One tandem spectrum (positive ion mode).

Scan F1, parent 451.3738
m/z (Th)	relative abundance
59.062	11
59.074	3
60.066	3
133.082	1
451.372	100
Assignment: Composition C26H52NaO4+; not identified further. This ion alone may not settle the call. RT = 4.7 min

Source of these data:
Species: Homo sapiens
Study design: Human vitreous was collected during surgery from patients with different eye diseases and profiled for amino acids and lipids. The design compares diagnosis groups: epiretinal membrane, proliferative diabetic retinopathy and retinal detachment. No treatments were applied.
This injection: method: positive mode; material: vitreous body; clinical group: epiretinal membrane
Project: Metabolomics Workbench ST000699 - GNPS - Human vitreous amino acid & lipid analysis
Repository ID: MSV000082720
